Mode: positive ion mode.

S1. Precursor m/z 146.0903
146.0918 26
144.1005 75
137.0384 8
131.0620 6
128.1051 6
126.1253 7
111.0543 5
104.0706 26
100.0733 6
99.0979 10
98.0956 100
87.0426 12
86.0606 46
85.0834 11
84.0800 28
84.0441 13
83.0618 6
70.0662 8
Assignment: C5H12N3O2+; most likely C5H11N3O2 as [M+H]+. No structure assigned. Some main peaks are unassigned, so the spectrum may be mixed. Retention time: 0.4 min.

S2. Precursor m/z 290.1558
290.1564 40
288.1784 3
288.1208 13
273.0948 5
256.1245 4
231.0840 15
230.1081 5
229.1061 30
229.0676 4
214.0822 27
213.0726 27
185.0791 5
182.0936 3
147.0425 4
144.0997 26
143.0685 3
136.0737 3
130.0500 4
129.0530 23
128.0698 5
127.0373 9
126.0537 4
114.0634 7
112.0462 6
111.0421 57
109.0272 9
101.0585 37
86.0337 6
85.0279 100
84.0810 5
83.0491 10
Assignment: Neutral losses: C3H9N to 231.0840, C6H10O4 to 144.0997. Retention time: 0.5 min.

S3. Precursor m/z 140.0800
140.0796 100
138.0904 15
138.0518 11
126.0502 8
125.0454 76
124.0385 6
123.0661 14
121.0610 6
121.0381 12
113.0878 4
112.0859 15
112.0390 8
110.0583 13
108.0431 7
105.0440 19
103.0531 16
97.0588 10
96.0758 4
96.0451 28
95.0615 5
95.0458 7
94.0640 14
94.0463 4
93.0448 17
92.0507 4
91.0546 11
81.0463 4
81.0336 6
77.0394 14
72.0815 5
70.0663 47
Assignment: Neutral losses: CO to 112.0859, H2O + NH3 to 105.0440. By mass alone: 72.0815 C4H10N+, 70.0663 C4H8N+. Retention time: 0.4 min.

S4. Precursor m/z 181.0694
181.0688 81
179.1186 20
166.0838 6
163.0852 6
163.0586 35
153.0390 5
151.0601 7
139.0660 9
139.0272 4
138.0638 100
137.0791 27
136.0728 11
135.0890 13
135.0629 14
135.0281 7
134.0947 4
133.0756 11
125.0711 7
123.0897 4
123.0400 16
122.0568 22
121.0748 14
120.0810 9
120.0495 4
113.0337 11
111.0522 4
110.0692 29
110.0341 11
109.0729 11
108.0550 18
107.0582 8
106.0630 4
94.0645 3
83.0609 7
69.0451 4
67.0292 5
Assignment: Neutral losses: H2O to 163.0586, HNCO to 138.0638, CO2 to 137.0791, CH2O2 to 135.0629. Retention time: 0.5 min.

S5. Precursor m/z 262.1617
262.1609 22
260.1453 9
204.1199 4
201.0734 3
185.0772 4
145.0470 11
144.1003 22 C7H14NO2+
129.0762 3
114.0641 10
99.0430 25 C5H7O2+
86.0316 4
85.0281 100 C4H5O2+
84.0792 5 C5H10N+
Assignment: A weak lead: CAR 5:0;O, C12H23NO5, [M+H]+. Confidence 0.63. Retention time: 0.5 min.

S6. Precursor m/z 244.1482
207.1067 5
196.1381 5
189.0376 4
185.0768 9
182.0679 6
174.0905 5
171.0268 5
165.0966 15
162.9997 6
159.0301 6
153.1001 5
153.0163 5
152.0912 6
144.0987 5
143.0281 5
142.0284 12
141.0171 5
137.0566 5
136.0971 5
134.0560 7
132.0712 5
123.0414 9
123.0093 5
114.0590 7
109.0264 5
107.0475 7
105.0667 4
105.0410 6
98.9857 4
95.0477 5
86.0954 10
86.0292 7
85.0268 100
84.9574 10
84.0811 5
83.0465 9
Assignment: By mass alone: 86.0954 C5H12N+, 84.0811 C5H10N+. Retention time: 1.0 min.

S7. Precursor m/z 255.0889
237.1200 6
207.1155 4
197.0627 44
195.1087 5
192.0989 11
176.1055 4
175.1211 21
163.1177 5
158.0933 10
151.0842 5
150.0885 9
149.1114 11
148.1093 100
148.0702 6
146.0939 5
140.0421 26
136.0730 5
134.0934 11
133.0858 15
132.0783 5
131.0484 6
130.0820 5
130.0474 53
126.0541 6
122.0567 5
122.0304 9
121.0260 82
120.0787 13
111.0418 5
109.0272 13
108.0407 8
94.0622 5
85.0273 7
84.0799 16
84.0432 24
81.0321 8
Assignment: Neutral losses: HPO3 to 175.1211. By mass alone: 84.0799 C5H10N+. Retention time: 0.7 min.

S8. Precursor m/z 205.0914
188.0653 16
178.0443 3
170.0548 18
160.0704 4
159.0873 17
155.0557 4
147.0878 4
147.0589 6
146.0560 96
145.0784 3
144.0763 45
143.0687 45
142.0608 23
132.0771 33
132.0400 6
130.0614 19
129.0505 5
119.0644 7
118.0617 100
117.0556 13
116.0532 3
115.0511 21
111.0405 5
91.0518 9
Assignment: Neutral losses: NH3 to 188.0653, H2O + NH3 to 170.0548, CH2O2 to 159.0873. Retention time: 1.1 min.

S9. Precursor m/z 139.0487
139.0490 7 C6H7N2O2+ (precursor)
137.1058 7
137.0452 20
125.0457 26
123.0664 9
122.0598 3
122.0404 6
121.0641 8
121.0385 61 C6H5N2O+
120.0359 3
119.0341 16
112.0861 8
112.0380 12 C5H6NO2+
110.0588 22
110.0335 16
109.0758 3
109.0512 3
108.0807 4
108.0455 5
105.0436 18
103.0534 15
97.0634 8
97.0468 6
96.0451 14 C5H6NO+
95.0569 8
94.0644 14
94.0477 7
93.0704 4
93.0444 100 C5H5N2+
92.0496 9
91.0537 8
77.0406 9
70.0660 16
Assignment: C6H7N2O2+; most likely C6H6N2O2 as [M+H]+. No structure assigned. This scan alone may not settle the call. Confidence 0.89. Retention time: 0.4 min.
Structure candidates for C6H6N2O2 [M+H]+, most likely first: 2-aminonicotinic acid, Nc1ncccc1C(=O)O: 9% | Urocanic acid, O=C(O)C=Cc1cnc[nH]1: 7% | Nicoxamat, O=C(NO)c1cccnc1: 6% | none of these: 78%

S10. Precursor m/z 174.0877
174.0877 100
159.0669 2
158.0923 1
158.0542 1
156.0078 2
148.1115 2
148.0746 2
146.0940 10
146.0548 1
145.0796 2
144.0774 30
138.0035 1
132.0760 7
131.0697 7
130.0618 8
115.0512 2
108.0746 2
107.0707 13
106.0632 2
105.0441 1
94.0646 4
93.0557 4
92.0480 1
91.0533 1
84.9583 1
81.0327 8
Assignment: Neutral losses: CO to 146.0940, CH2O to 144.0774, C2H2O to 132.0760. Ranked ion formulas (unconfirmed): C6H12N3O3+ (score 0.33, explains 74%). Retention time: 0.8 min.

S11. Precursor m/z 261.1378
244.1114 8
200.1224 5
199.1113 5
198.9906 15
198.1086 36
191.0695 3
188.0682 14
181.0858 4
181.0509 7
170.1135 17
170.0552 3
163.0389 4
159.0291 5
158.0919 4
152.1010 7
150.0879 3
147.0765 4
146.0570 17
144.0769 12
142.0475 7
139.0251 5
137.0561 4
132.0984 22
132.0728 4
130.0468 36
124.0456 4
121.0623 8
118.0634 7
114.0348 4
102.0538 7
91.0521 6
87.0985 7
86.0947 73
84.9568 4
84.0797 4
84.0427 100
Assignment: By mass alone: 102.0538 C4H8NO2+, 86.0947 C5H12N+. Retention time: 1.0 min.

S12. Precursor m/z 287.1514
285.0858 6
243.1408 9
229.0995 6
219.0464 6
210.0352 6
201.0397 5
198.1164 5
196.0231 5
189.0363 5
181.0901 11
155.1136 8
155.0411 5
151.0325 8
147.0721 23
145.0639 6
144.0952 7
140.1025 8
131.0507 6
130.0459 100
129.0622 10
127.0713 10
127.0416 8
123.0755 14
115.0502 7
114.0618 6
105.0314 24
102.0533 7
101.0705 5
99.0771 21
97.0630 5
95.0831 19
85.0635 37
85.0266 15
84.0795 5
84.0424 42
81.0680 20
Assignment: By mass alone: 102.0533 C4H8NO2+, 101.0705 C4H9N2O+, 84.0795 C5H10N+. Retention time: 1.2 min.

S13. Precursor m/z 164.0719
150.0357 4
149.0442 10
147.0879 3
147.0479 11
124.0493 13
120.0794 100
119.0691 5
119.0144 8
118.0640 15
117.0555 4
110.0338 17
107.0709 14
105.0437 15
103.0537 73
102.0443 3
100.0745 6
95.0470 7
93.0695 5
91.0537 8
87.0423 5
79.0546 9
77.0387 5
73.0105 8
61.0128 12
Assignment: Ranked ion formulas (unconfirmed): C9H10NO2+ (score 0.75, explains 55%). Top candidate: [M+H]+ of C9H9NO2. Assuming C9H10NO2+: assigned ions: 120.0794 C8H10N+, 118.0640 C8H8N+, 103.0537 C8H7+, 93.0695 C7H9+, 91.0537 C7H7+, 87.0423 C4H7O2+, 79.0546 C6H7+, 77.0387 C6H5+. Retention time: 0.4 min.

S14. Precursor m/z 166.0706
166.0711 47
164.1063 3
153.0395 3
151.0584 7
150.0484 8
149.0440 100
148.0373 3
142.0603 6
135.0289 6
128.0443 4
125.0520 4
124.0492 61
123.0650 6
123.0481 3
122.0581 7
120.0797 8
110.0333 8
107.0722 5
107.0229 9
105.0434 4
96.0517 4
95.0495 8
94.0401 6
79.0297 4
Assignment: C6H8N5O+; most likely C6H7N5O as [M+H]+. No structure assigned. Retention time: 0.4 min.

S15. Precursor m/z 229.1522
229.1520 86
143.0879 6
142.0846 100 C7H12NO2+
124.0742 5 C7H10NO+
116.0696 3
114.0897 4
114.0538 10 C5H8NO2+
100.0748 10 C5H10NO+
96.0798 6 C6H10N+
70.0655 18 C4H8N+
Assignment: Best ion formula, uncertain: C11H21N2O3+. This scan alone may not settle the call. Confidence 0.79. Retention time: 0.4 min.
Structure candidates for C11H20N2O3 [M]+, most likely first: Tmap, CC(C(=O)N1CCCC1C(=O)[O-])[N+](C)(C)C: 45% | none of these: 55%

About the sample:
Source: Homo sapiens
Instrument: impact
Clinical group: non-type 1 diabetes
Method: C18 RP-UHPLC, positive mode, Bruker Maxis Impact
Material: Urine
Dataset: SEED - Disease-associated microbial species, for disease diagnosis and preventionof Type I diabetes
